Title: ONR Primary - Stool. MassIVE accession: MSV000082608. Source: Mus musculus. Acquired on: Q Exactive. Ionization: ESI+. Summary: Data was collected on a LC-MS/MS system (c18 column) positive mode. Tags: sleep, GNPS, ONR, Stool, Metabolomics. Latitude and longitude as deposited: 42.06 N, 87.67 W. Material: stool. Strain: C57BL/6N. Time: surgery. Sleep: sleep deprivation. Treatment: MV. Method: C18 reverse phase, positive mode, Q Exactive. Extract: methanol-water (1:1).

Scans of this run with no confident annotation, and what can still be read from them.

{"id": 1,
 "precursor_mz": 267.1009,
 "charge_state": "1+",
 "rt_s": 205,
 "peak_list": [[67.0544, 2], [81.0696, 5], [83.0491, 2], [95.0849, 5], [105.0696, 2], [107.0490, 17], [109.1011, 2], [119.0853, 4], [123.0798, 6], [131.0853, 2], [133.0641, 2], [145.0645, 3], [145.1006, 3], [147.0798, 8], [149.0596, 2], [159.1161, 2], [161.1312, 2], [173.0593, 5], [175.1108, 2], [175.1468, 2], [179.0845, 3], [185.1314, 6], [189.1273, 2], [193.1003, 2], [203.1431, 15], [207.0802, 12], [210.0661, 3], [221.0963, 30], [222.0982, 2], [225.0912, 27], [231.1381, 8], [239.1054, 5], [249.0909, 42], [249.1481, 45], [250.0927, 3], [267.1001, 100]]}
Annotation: Composition C17H15O3+; not identified further.
Annotated peaks: 267.1001 = C17H15O3+ (precursor); 249.0909 = C17H13O2+ (H2O lost); 225.0912 = C15H13O2+ (C2H2O lost); 221.0963 = C16H13O+ (CH2O2 lost); 207.0802 = C15H11O+ (C2H4O2 lost); 193.1003 = C15H13+ (C2H2O3 lost); 179.0845 = C14H11+ (C3H4O3 lost); 173.0593 = C11H9O2+ (C6H6O lost); 149.0596 = C9H9O2+ (C8H6O lost); 147.0798 = C10H11O+ (C7H4O2 lost); 145.0645 = C10H9O+ (C7H6O2 lost); 119.0853 = C9H11+ (C8H4O3 lost); 107.0490 = C7H7O+ (C10H8O2 lost); 105.0696 = C8H9+ (C9H6O3 lost); 83.0491 = C5H7O+ (C12H8O2 lost); 81.0696 = C6H9+ (C11H6O3 lost); 67.0544 = C5H7+

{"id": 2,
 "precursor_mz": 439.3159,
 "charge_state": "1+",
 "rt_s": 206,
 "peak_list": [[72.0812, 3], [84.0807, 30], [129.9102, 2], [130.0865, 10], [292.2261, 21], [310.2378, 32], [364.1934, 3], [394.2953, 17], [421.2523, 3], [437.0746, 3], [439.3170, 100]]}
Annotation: Ion formula probably C24H43N2O5+. This scan alone may not settle the call.
Annotated peaks: 439.3170 = C24H43N2O5+ (precursor); 394.2953 = C23H40NO4+ (CH3NO lost); 310.2378 = C18H32NO3+ (C6H11NO2 lost); 292.2261 = C18H30NO2+ (C6H13NO3 lost); 130.0865 = C6H12NO2+; 84.0807 = C5H10N+; 72.0812 = C4H10N+

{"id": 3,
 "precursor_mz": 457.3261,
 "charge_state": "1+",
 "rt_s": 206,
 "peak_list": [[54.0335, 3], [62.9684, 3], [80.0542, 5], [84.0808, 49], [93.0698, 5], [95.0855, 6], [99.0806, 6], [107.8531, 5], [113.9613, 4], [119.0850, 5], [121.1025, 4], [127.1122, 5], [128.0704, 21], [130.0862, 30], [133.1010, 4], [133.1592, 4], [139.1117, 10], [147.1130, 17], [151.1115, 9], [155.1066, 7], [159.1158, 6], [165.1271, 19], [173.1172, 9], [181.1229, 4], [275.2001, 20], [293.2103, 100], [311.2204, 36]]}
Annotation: Ion formula probably C24H45N2O6+. This scan alone may not settle the call.
Annotated peaks: 311.2204 = C18H31O4+ (C6H14N2O2 lost); 293.2103 = C18H29O3+ (C6H16N2O3 lost); 181.1229 = C11H17O2+; 173.1172 = C9H17O3+; 165.1271 = C11H17O+; 159.1158 = C12H15+; 155.1066 = C9H15O2+; 151.1115 = C10H15O+; 147.1130 = C6H15N2O2+; 139.1117 = C9H15O+; 133.1010 = C10H13+; 130.0862 = C6H12NO2+; 128.0704 = C6H10NO2+; 127.1122 = C8H15O+; 119.0850 = C9H11+; 99.0806 = C6H11O+; 95.0855 = C7H11+; 93.0698 = C7H9+; 84.0808 = C5H10N+

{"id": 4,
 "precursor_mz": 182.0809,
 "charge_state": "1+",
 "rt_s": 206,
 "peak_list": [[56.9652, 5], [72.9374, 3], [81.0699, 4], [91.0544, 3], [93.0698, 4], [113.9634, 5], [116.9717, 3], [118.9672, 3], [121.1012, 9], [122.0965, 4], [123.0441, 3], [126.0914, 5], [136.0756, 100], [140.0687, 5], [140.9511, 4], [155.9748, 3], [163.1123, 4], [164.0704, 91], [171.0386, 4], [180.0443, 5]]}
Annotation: Ion C9H12NO3+, likely [M+H]+ of C9H11NO3; structure open.
Annotated peaks: 164.0704 = C9H10NO2+ (H2O lost); 136.0756 = C8H10NO+ (CH2O2 lost); 126.0914 = C7H12NO+ (C2O2 lost); 93.0698 = C7H9+ (C2H3NO3 lost)
Structure candidates for C9H11NO3 [M+H]+, most likely first: Tyrosine, NC(Cc1ccc(O)cc1)C(=O)O, p=0.13; something else, p=0.87

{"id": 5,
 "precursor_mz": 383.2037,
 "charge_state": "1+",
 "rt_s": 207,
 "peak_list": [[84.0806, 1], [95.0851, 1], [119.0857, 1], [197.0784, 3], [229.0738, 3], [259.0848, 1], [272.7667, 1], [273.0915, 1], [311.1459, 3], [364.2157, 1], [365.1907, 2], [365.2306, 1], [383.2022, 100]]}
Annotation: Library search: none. No formula scored well. By mass alone: 119.0857 C9H11+, 95.0851 C7H11+, 84.0806 C5H10N+. Often a marker: 84.0806 (lysine or pipecolate immonium); isomers are possible.

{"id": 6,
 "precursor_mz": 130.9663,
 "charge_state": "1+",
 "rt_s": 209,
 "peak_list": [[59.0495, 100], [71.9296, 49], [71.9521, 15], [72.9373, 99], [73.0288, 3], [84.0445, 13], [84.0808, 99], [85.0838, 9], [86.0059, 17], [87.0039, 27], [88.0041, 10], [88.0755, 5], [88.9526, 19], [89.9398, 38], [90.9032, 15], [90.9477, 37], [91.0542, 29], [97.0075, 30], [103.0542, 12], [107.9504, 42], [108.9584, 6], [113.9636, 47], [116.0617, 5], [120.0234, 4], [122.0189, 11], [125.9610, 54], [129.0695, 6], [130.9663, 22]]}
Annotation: Reads as inorganic or metal-containing ion.

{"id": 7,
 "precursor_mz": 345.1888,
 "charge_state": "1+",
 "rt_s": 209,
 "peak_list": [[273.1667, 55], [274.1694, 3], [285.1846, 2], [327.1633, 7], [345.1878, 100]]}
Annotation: Ion C15H30NaO7+, likely [M+Na]+ of C15H30O7; structure open. This scan alone may not settle the call.
Annotated peaks: 345.1878 = C15H30NaO7+ (precursor); 273.1667 = C12H26NaO5+ (C3H4O2 lost)
Structure candidates for C15H30O7 [M+Na]+, most likely first: CC(O)COC(C)COC(C)COC(C)COCCC(=O)O, p=0.18; CC(O)COC(C)COC(C)COC(C)COC(C)C(=O)O (in silico), p=0.10; CCCCOCCOCCOCCOCCOCCC(=O)O, p=0.06; something else, p=0.66

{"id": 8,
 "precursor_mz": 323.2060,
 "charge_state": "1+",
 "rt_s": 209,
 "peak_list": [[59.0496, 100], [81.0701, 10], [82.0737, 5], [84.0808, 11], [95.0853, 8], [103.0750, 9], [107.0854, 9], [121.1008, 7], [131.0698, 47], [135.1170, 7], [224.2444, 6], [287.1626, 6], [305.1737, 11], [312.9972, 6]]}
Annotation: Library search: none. No formula scored well. By mass alone: 135.1170 C10H15+, 121.1008 C9H13+, 107.0854 C8H11+, 103.0750 C5H11O2+, 95.0853 C7H11+, 84.0808 C5H10N+, 81.0701 C6H9+, 59.0496 C3H7O+.

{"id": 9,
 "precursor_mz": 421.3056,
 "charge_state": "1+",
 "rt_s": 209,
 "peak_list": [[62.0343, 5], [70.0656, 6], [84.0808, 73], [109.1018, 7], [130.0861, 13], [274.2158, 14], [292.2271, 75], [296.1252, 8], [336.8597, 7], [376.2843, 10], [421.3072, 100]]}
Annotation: Ion formula probably C24H41N2O4+.
Annotated peaks: 421.3072 = C24H41N2O4+ (precursor); 376.2843 = C23H38NO3+ (CH3NO lost); 292.2271 = C18H30NO2+ (C6H11NO2 lost); 274.2158 = C18H28NO+ (C6H13NO3 lost); 130.0861 = C6H12NO2+; 109.1018 = C8H13+; 84.0808 = C5H10N+; 70.0656 = C4H8N+

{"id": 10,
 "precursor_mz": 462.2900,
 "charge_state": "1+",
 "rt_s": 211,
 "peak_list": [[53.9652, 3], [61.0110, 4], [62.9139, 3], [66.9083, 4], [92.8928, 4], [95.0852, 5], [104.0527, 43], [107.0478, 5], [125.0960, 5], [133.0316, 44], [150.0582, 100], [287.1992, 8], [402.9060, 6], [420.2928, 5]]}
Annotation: Ion formula probably C23H44NO6S+.
Annotated peaks: 150.0582 = C5H12NO2S+; 133.0316 = C5H9O2S+; 125.0960 = C8H13O+; 104.0527 = C4H10NS+; 95.0852 = C7H11+

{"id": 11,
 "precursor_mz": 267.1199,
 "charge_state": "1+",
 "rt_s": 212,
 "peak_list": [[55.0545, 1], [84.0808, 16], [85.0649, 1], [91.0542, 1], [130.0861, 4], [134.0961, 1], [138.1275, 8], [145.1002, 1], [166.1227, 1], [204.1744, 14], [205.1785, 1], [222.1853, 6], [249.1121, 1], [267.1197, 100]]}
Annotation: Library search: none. No formula scored well. By mass alone: 130.0861 C6H12NO2+, 84.0808 C5H10N+. Often a marker: 84.0808 (lysine or pipecolate immonium); isomers are possible.

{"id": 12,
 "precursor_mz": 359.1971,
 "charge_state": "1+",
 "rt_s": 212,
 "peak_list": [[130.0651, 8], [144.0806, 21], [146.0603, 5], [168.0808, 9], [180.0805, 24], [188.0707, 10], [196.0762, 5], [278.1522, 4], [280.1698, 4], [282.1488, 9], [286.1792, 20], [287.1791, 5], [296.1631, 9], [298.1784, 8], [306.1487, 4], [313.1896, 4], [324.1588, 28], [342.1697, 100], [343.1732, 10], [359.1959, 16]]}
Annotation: Ion C20H27N2O4+, likely [M+H]+ of C20H26N2O4; structure open.
Annotated peaks: 359.1959 = C20H27N2O4+ (precursor); 342.1697 = C20H24NO4+ (NH3 lost); 324.1588 = C20H22NO3+ (H2O + NH3 lost); 313.1896 = C19H25N2O2+ (CH2O2 lost); 306.1487 = C20H20NO2+ (2 H2O + NH3 lost); 296.1631 = C19H22NO2+ (CH5NO2 lost); 286.1792 = C18H24NO2+ (C2H3NO2 lost); 282.1488 = C18H20NO2+ (C2H7NO2 lost); 196.0762 = C13H10NO+ (C7H17NO3 lost); 188.0707 = C11H10NO2+ (C9H17NO2 lost); 180.0805 = C13H10N+ (C7H17NO4 lost); 168.0808 = C12H10N+ (C8H17NO4 lost); 146.0603 = C9H8NO+; 144.0806 = C10H10N+; 130.0651 = C9H8N+
Structure candidates for C20H26N2O4 [M+H]+, most likely first: O=C(O)CCCCCCCC1NC(C(=O)O)Cc2c1[nH]c1ccccc21 (in silico), p=0.17; something else, p=0.83

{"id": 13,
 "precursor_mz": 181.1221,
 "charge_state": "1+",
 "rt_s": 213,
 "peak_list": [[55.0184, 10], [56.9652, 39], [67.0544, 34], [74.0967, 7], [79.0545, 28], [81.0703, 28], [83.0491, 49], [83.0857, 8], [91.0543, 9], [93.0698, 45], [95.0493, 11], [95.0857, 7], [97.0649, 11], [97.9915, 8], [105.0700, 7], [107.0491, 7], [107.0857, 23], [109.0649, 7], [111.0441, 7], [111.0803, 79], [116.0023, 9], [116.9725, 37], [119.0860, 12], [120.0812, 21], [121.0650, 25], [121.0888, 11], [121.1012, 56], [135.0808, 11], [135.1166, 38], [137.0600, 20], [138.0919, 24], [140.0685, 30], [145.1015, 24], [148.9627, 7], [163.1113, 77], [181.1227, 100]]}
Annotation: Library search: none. Candidate ion formulas, none certain: C11H17O2+ (score 0.92, explains 73%). Under C11H17O2+: main product ions: 163.1113 C11H15O+, 145.1015 C11H13+, 137.0600 C8H9O2+, 135.1166 C10H15+, 135.0808 C9H11O+, 121.1012 C9H13+, 121.0650 C8H9O+, 119.0860 C9H11+, 111.0803 C7H11O+, 111.0441 C6H7O2+, 109.0649 C7H9O+, 107.0857 C8H11+, 107.0491 C7H7O+, 105.0700 C8H9+, 97.0649 C6H9O+, 95.0857 C7H11+, 95.0493 C6H7O+, 93.0698 C7H9+, 91.0543 C7H7+, 83.0857 C6H11+, 83.0491 C5H7O+, 81.0703 C6H9+, 79.0545 C6H7+, 67.0544 C5H7+, 55.0184 C3H3O+. Precursor loses H2O to 163.1113, 2 H2O to 145.1015, CH2O2 to 135.1166, C2H4O2 to 121.1012.

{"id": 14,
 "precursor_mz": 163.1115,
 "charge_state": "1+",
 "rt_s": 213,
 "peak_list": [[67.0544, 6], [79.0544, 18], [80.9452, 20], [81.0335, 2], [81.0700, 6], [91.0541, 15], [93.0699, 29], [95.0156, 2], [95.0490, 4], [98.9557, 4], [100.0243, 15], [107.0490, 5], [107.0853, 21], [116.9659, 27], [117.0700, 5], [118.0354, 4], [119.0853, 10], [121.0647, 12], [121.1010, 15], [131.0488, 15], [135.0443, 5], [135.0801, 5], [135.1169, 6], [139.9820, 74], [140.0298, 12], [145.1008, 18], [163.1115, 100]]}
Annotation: Composition C11H15O+; not identified further.

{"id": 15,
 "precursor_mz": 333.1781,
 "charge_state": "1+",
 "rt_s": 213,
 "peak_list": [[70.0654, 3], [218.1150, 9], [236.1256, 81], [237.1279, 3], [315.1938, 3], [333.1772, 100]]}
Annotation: Ion formula probably C16H26N2NaO4+.
Annotated peaks: 333.1772 = C16H26N2NaO4+ (precursor); 236.1256 = C11H19NNaO3+ (C5H7NO lost); 218.1150 = C11H17NNaO2+ (C5H9NO2 lost)
